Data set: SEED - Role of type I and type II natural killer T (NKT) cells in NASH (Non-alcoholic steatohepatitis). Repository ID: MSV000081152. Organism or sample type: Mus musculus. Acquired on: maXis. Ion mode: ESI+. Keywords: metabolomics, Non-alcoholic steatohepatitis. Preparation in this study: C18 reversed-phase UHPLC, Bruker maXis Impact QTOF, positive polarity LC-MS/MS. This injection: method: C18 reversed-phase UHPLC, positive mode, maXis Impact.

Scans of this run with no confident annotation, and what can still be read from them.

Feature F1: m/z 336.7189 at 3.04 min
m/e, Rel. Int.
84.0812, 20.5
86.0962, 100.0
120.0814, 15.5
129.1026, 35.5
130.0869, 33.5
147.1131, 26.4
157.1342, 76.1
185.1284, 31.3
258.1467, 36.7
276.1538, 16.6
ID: By mass alone: 120.0814 C8H10N+, 86.0962 C5H12N+, 84.0812 C5H10N+.

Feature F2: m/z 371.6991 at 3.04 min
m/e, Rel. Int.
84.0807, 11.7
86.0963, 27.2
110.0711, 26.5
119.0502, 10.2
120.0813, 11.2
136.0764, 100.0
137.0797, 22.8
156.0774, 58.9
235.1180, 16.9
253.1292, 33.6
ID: By mass alone: 120.0813 C8H10N+, 86.0963 C5H12N+, 84.0807 C5H10N+.

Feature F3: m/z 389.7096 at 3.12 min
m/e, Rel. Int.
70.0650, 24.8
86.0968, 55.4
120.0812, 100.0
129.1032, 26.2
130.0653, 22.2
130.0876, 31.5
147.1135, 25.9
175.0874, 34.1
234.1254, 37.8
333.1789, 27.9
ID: By mass alone: 130.0876 C6H12NO2+, 130.0653 C9H8N+, 120.0812 C8H10N+, 86.0968 C5H12N+, 70.0650 C4H8N+.

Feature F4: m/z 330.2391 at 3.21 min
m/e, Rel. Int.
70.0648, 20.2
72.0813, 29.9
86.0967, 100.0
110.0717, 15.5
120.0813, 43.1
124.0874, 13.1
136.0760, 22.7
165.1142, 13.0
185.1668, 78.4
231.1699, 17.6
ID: Ion C16H32N3O4+, likely [M+H]+ of C16H31N3O4; structure open. Estimated probability 0.95.
Assigned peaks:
- m/z 70.0648 C4H8N+
- m/z 72.0813 C4H10N+
- m/z 86.0967 C5H12N+
- m/z 110.0717 C5H8N3+
- m/z 120.0813 C8H10N+
- m/z 124.0874 C6H10N3+
- m/z 136.0760 C8H10NO+
- m/z 165.1142 C10H15NO+•
- m/z 185.1668 C10H21N2O+
- m/z 231.1699 C11H23N2O3+
Chance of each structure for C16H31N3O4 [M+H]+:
- Leu-Val-Val, CC(C)CC(N)C(=O)NC(C(=O)NC(C(=O)O)C(C)C)C(C)C (11%)
- Ile-Val-Val, CCC(C)C(N)C(=O)NC(C(=O)NC(C(=O)O)C(C)C)C(C)C (5%)
- Val-Ile-Val, CCC(C)C(NC(=O)C(N)C(C)C)C(=O)NC(C(=O)O)C(C)C (5%)
- Val-Leu-Val, CC(C)CC(NC(=O)C(N)C(C)C)C(=O)NC(C(=O)O)C(C)C (3%)
- none of these (76%)

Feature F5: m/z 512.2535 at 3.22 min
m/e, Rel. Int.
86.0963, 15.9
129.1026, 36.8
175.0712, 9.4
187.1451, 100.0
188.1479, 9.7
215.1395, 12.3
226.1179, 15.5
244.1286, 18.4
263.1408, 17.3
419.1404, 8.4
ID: By mass alone: 86.0963 C5H12N+.

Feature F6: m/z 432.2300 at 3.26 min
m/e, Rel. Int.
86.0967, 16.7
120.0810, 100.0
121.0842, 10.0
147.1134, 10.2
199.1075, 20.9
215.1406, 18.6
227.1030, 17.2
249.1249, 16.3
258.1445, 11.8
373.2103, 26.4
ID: By mass alone: 120.0810 C8H10N+, 86.0967 C5H12N+.

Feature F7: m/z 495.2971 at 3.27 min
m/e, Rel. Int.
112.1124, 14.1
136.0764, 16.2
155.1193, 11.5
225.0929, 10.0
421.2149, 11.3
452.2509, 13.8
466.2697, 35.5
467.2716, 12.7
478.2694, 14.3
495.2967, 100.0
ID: Ion C28H39N4O4+, likely [M+H]+ of C28H38N4O4; structure open. This scan alone may not settle the call. Estimated probability 0.87.
Assigned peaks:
- m/z 112.1124 C7H14N+
- m/z 136.0764 C8H10NO+
- m/z 155.1193 C8H15N2O+
- m/z 225.0929 C15H13O2+
- m/z 421.2149 C25H29N2O4+
- m/z 466.2697 C27H36N3O4+
- m/z 478.2694 C28H36N3O4+
- m/z 495.2967 C28H39N4O4+ (precursor)
Chance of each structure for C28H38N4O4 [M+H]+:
- O=C1CC2NCCCNCCCCN(CCCN1)C(=O)CCc1ccc(O)c(c1)Oc1ccc2cc1 (in silico) (11%)
- O=C1CC2NCCCNCCCCN(CCCN1)C(=O)C(Cc1ccc(O)cc1)c1cc2ccc1O (in silico) (3%)
- none of these (86%)

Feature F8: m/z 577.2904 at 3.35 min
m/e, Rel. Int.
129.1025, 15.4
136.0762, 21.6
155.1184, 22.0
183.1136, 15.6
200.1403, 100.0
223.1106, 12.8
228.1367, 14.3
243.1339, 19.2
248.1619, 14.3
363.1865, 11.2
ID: Not annotated.

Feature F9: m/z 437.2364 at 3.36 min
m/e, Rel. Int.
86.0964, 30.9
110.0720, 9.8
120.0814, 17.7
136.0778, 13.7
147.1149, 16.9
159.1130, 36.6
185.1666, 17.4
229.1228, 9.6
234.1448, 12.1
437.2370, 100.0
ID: By mass alone: 120.0814 C8H10N+, 86.0964 C5H12N+.

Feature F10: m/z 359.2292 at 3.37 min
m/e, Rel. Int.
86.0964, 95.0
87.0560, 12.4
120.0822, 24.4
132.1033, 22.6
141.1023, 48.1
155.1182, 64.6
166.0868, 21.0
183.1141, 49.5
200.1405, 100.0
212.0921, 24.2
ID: Tentatively Asn-Ile-Leu, CCC(C)C(NC(=O)C(N)CC(N)=O)C(=O)NC(CC(C)C)C(=O)O or a related isomer (C16H30N4O5, [M+H]+). Estimated probability 0.52.
Assigned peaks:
- m/z 86.0964 C5H12N+
- m/z 87.0560 C3H7N2O+
- m/z 120.0822 C8H10N+
- m/z 132.1033 C6H14NO2+
- m/z 141.1023 C7H13N2O+
- m/z 155.1182 C8H15N2O+
- m/z 166.0868 C9H12NO2+
- m/z 183.1141 C9H15N2O2+
- m/z 200.1405 C9H18N3O2+
- m/z 212.0921 C10H14NO4+

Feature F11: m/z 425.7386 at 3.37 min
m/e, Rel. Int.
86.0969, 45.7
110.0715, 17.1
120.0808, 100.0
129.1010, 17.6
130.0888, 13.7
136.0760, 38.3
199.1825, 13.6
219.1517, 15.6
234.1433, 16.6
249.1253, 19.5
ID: By mass alone: 120.0808 C8H10N+, 86.0969 C5H12N+.

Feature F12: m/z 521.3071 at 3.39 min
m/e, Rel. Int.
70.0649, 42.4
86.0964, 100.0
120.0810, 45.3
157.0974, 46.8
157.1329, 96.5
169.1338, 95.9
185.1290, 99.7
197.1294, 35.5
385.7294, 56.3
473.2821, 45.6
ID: By mass alone: 120.0810 C8H10N+, 86.0964 C5H12N+, 70.0649 C4H8N+. Formula candidates: C28H45N2O5S+ (91% of fragment height).

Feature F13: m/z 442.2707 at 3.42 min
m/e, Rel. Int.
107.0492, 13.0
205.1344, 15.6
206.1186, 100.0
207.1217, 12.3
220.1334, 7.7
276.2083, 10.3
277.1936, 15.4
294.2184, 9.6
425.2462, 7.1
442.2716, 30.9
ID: Ion C25H36N3O4+, likely [M+H]+ of C25H35N3O4; structure open. Likely class: Phenols. Estimated probability 0.87.
Assigned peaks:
- m/z 107.0492 C7H7O+
- m/z 205.1344 C12H17N2O+
- m/z 206.1186 C12H16NO2+
- m/z 220.1334 C13H18NO2+
- m/z 276.2083 C16H26N3O+
- m/z 277.1936 C16H25N2O2+
- m/z 294.2184 C16H28N3O2+
- m/z 425.2462 C25H33N2O4+
- m/z 442.2716 C25H36N3O4+ (precursor)
Chance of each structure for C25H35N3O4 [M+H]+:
- NCCCCN(CCCNC(=O)CCc1ccc(O)cc1)C(=O)CCc1ccc(O)cc1 (in silico) (11%)
- O=C(CCc1ccc(O)cc1)NCCCCNCCCNC(=O)CCc1ccc(O)cc1 (in silico) (5%)
- none of these (84%)

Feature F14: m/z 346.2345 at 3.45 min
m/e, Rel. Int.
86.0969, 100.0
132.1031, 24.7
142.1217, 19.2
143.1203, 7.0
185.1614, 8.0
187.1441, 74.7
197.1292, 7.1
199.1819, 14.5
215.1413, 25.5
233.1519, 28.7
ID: Tentatively Thr-Leu-Ile, CCC(C)C(NC(=O)C(CC(C)C)NC(=O)C(N)C(C)O)C(=O)O or a related isomer (C16H31N3O5, [M+H]+). Likely class: Polypeptides. Estimated probability 0.52.
Assigned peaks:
- m/z 86.0969 C5H12N+
- m/z 132.1031 C6H14NO2+
- m/z 187.1441 C9H19N2O2+
- m/z 197.1292 C10H17N2O2+
- m/z 199.1819 C11H23N2O+
- m/z 215.1413 C10H19N2O3+
- m/z 233.1519 C10H21N2O4+

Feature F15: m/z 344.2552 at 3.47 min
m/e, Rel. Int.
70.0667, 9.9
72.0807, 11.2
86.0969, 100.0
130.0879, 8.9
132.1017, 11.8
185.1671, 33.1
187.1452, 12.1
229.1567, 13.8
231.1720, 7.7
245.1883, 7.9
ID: Tentatively Val-Leu-Ile, CCC(C)C(NC(=O)C(CC(C)C)NC(=O)C(N)C(C)C)C(=O)O or a related isomer (C17H33N3O4, [M+H]+). Likely class: Polypeptides. Estimated probability 0.51.
Assigned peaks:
- m/z 72.0807 C4H10N+
- m/z 86.0969 C5H12N+
- m/z 130.0879 C6H12NO2+
- m/z 132.1017 C6H14NO2+
- m/z 187.1452 C9H19N2O2+
- m/z 229.1567 C11H21N2O3+
- m/z 231.1720 C11H23N2O3+
- m/z 245.1883 C12H25N2O3+
Chance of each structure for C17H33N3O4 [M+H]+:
- Val-Ile-Ile, CCC(C)C(NC(=O)C(NC(=O)C(N)C(C)C)C(C)CC)C(=O)O (6%)
- Val-Ile-Leu, CCC(C)C(NC(=O)C(N)C(C)C)C(=O)NC(CC(C)C)C(=O)O (4%)
- Val-Leu-Ile, CCC(C)C(NC(=O)C(CC(C)C)NC(=O)C(N)C(C)C)C(=O)O (3%)
- none of these (87%)

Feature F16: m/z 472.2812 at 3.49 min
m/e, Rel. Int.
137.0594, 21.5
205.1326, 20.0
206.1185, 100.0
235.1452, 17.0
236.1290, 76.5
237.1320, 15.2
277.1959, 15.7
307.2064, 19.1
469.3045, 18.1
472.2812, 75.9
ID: Tentative composition C26H38N3O5+. Estimated probability 0.64.
Assigned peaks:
- m/z 137.0594 C8H9O2+
- m/z 206.1185 C12H16NO2+
- m/z 235.1452 C13H19N2O2+
- m/z 236.1290 C13H18NO3+
- m/z 277.1959 C21H25+
- m/z 307.2064 C22H27O+
- m/z 472.2812 C26H38N3O5+ (precursor)
Chance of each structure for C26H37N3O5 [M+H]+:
- COc1cc(CCC(=O)NCCCN(CCCCN)C(=O)CCc2ccc(O)cc2)ccc1O (in silico) (7%)
- COc1cc(CCC(=O)NCCCCNCCCNC(=O)CCc2ccc(O)cc2)ccc1O (in silico) (3%)
- none of these (90%)

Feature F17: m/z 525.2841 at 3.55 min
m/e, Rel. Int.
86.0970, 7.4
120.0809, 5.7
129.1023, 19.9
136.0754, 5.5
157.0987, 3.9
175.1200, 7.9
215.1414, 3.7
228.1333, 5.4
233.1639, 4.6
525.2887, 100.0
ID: By mass alone: 120.0809 C8H10N+, 86.0970 C5H12N+.

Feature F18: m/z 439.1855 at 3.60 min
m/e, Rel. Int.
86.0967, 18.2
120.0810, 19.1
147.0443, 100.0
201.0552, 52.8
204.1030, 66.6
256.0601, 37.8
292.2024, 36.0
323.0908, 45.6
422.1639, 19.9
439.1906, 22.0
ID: By mass alone: 120.0810 C8H10N+, 86.0967 C5H12N+.

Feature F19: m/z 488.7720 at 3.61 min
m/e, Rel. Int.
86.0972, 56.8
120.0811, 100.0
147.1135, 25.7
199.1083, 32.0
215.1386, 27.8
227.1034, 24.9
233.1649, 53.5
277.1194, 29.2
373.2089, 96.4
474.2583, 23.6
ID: By mass alone: 120.0811 C8H10N+, 86.0972 C5H12N+.

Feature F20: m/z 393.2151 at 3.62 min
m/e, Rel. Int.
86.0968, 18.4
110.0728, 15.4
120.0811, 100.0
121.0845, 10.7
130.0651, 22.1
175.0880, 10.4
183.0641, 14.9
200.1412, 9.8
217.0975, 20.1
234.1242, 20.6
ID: Ion C19H29N4O5+, likely [M+H]+ of C19H28N4O5; structure open. Likely class: Polypeptides. Estimated probability 0.95.
Assigned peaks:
- m/z 86.0968 C5H12N+
- m/z 120.0811 C8H10N+
- m/z 130.0651 C9H8N+
- m/z 175.0880 C10H11N2O+
- m/z 183.0641 C7H9N3O3+•
- m/z 200.1412 C9H18N3O2+
- m/z 217.0975 C12H13N2O2+
- m/z 234.1242 C12H16N3O2+
Chance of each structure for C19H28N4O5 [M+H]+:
- Asn-Phe-Leu, CC(C)CC(NC(=O)C(Cc1ccccc1)NC(=O)C(N)CC(N)=O)C(=O)O (30%)
- Asn-Phe-Ile, CCC(C)C(NC(=O)C(Cc1ccccc1)NC(=O)C(N)CC(N)=O)C(=O)O (9%)
- none of these (61%)

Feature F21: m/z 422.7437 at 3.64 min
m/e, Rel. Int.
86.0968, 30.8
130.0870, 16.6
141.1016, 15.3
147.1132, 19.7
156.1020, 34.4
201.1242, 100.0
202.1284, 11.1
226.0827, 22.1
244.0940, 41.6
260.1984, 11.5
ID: By mass alone: 86.0968 C5H12N+.

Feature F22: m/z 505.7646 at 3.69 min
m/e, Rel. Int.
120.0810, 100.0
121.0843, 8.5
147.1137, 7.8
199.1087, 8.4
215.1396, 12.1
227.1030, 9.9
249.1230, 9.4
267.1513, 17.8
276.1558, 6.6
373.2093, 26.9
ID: By mass alone: 120.0810 C8H10N+.

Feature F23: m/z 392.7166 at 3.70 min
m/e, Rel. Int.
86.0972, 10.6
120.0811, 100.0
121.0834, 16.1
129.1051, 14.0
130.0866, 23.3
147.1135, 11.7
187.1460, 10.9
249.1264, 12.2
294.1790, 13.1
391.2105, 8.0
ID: By mass alone: 120.0811 C8H10N+, 86.0972 C5H12N+.

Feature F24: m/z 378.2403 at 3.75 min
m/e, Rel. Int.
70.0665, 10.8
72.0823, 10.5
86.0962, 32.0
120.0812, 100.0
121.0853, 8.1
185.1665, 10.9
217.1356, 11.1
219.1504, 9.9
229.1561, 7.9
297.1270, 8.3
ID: Tentatively Phe-Leu-Val, CC(C)CC(NC(=O)C(N)Cc1ccccc1)C(=O)NC(C(=O)O)C(C)C or a related isomer (C20H31N3O4, [M+H]+). Estimated probability 0.52.
Assigned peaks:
- m/z 70.0665 C4H8N+
- m/z 72.0823 C4H10N+
- m/z 86.0962 C5H12N+
- m/z 120.0812 C8H10N+
- m/z 185.1665 C10H21N2O+
- m/z 217.1356 C13H17N2O+
- m/z 219.1504 C13H19N2O+
- m/z 229.1561 C11H21N2O3+

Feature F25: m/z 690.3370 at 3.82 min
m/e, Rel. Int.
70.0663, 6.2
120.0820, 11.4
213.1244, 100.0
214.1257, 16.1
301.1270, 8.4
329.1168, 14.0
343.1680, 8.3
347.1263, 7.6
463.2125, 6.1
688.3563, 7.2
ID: By mass alone: 120.0820 C8H10N+, 70.0663 C4H8N+.

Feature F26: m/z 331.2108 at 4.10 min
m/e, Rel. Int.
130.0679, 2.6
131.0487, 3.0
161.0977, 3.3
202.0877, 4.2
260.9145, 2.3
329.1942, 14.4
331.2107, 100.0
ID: Formula candidates: C21H31OS+ (59% of fragment height).

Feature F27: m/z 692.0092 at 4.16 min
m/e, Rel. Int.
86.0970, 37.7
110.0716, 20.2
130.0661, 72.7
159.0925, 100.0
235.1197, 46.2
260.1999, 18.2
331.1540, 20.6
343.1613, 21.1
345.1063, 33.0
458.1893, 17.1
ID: By mass alone: 130.0661 C9H8N+, 86.0970 C5H12N+.

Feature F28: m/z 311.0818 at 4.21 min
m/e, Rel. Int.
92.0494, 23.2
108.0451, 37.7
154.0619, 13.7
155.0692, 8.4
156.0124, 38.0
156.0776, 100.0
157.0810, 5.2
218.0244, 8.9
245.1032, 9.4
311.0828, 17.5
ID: Likely Sulfadimethoxine, COc1cc(NS(=O)(=O)c2ccc(N)cc2)nc(OC)n1 (C12H14N4O4S, [M+H]+). Likely class: Benzene and substituted derivatives. Estimated probability 0.79.
Assigned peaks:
- m/z 92.0494 C6H6N+ (piece *c1ccc(N)cc1)
- m/z 108.0451 C6H6NO+
- m/z 154.0619 C6H8N3O2+ (piece *Nc1cc(OC)nc(OC)n1)
- m/z 156.0124 C6H6NO2S+ (piece *S(=O)(=O)c1ccc(N)cc1)
- m/z 156.0776 C6H10N3O2+ (piece *Nc1cc(OC)nc(OC)n1)
- m/z 218.0244 C6H8N3O4S+ (piece *S(=O)(=O)Nc1cc(OC)nc(OC)n1)
- m/z 245.1032 C12H13N4O2+
- m/z 311.0828 C12H15N4O4S+ (precursor)
Chance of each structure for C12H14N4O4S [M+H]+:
- Sulfadimethoxine, COc1cc(NS(=O)(=O)c2ccc(N)cc2)nc(OC)n1 (79%)
- sulphamoprine, COc1cc(OC)nc(NS(=O)(=O)c2ccc(N)cc2)n1 (9%)
- Sulfadoxine, COc1ncnc(NS(=O)(=O)c2ccc(N)cc2)c1OC (5%)
- none of these (7%)

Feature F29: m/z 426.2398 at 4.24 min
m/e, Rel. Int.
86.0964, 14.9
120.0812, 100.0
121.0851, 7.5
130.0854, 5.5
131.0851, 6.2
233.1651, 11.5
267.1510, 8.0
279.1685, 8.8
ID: Tentatively Leu-Phe-Phe, CC(C)CC(N)C(=O)NC(Cc1ccccc1)C(=O)NC(Cc1ccccc1)C(=O)O or a related isomer (C24H31N3O4, [M+H]+). Likely class: Polypeptides. Estimated probability 0.53.
Assigned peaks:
- m/z 86.0964 C5H12N+
- m/z 120.0812 C8H10N+
- m/z 131.0851 C10H11+
- m/z 233.1651 C14H21N2O+
- m/z 267.1510 C17H19N2O+
Chance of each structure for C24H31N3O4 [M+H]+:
- Phe-Leu-Phe, CC(C)CC(NC(=O)C(N)Cc1ccccc1)C(=O)NC(Cc1ccccc1)C(=O)O (25%)
- Leu-Phe-Phe, CC(C)CC(N)C(=O)NC(Cc1ccccc1)C(=O)NC(Cc1ccccc1)C(=O)O (14%)
- Phe-Phe-Leu, CC(C)CC(NC(=O)C(Cc1ccccc1)NC(=O)C(N)Cc1ccccc1)C(=O)O (4%)
- Phe-Ile-Phe, CCC(C)C(NC(=O)C(N)Cc1ccccc1)C(=O)NC(Cc1ccccc1)C(=O)O (3%)
- none of these (54%)

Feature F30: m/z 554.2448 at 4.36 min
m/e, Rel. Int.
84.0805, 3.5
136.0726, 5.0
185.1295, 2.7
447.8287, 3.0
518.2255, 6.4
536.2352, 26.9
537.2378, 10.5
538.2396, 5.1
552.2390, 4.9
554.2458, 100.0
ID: Mass differences fit H2O to 536.2352, 2 H2O to 518.2255. Formula candidates: C21H41NNaO14+ (75% of fragment height). If right, neutral C21H41NO14, [M+Na]+. Under C21H41NNaO14+: main product ions: 536.2352 C21H39NNaO13+, 136.0726 C6H11NNaO+, 84.0805 C5H10N+.

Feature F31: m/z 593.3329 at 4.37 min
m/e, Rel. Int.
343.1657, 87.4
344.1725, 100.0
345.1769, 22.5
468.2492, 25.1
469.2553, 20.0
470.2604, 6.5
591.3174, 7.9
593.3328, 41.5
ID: Ion C33H45N4O6+, likely [M+H]+ of C33H44N4O6; structure open. Likely class: Tetrapyrroles and derivatives. Estimated probability 0.88.
Assigned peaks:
- m/z 343.1657 C19H23N2O4+
- m/z 468.2492 C26H34N3O5+
- m/z 469.2553 C26H35N3O5+•
- m/z 593.3328 C33H45N4O6+ (precursor)
Chance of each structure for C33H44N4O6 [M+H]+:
- CCC1=C(C)C(=O)NC1CC1=NC(=Cc2[nH]c(CC3NC(=O)C(CC)C3C)c(C)c2CCC(=O)O)C(CCC(=O)O)=C1C (in silico) (12%)
- CCC=C(C)C(Cc1[nH]c(C=C2N=C(CC3NC(=O)C(C)=C3CC)C(C)=C2CCC(=O)O)c(CCC(=O)O)c1C)NC=O (4%)
- none of these (84%)

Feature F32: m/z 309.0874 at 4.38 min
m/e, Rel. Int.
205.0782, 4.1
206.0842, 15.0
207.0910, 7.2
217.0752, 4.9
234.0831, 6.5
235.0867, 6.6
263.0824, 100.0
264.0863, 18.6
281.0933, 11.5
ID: Likely Flazin, O=C(O)c1cc2c([nH]c3ccccc32)c(-c2ccc(CO)o2)n1 (C17H12N2O4, [M+H]+). Likely class: Harmala alkaloids. Estimated probability 0.81.
Assigned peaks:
- m/z 205.0782 C14H9N2+
- m/z 206.0842 C14H10N2+•
- m/z 207.0910 C14H11N2+
- m/z 217.0752 C15H9N2+
- m/z 235.0867 C15H11N2O+
- m/z 263.0824 C16H11N2O2+
- m/z 281.0933 C16H13N2O3+
Chance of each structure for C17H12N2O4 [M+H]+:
- Flazin, O=C(O)c1cc2c([nH]c3ccccc32)c(-c2ccc(CO)o2)n1 (81%)
- none of these (19%)

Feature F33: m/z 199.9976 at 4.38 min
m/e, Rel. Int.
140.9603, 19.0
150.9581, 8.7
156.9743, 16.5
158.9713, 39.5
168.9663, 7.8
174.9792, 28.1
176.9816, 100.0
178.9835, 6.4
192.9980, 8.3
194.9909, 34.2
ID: Likely inorganic or metal-containing ion. Estimated probability 0.80.

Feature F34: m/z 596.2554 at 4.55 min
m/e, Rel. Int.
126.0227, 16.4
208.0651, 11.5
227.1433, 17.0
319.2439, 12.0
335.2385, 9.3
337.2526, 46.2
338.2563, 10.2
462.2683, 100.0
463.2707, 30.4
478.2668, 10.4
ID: Tentatively 3-Sulfocholyltaurine, CC(CCC(=O)NCCS(=O)(=O)O)C1CCC2C3C(O)CC4CC(OS(=O)(=O)O)CCC4(C)C3CC(O)C12C or a related isomer (C26H45NO10S2, [M+H]+). Likely class: Steroids and steroid derivatives. Estimated probability 0.52.
Assigned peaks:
- m/z 126.0227 C2H8NO3S+
- m/z 208.0651 C7H14NO4S+
- m/z 227.1433 C16H19O+
- m/z 319.2439 C24H31+
- m/z 335.2385 C24H31O+
- m/z 337.2526 C24H33O+
- m/z 462.2683 C22H40NO9+
Chance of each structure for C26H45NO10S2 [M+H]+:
- 3-Sulfocholyltaurine, CC(CCC(=O)NCCS(=O)(=O)O)C1CCC2C3C(O)CC4CC(OS(=O)(=O)O)CCC4(C)C3CC(O)C12C (40%)
- CC(CCC(=O)NCCS(=O)(=O)O)C1CCC2C3C(OS(=O)(=O)O)CC4CC(O)CCC4(C)C3CC(O)C12C (13%)
- CC(CCC(=O)NCCS(=O)(=O)O)C1CCC2C3C(OS(=O)(=O)O)C(O)C4CC(O)CCC4(C)C3CCC12C (6%)
- none of these (41%)
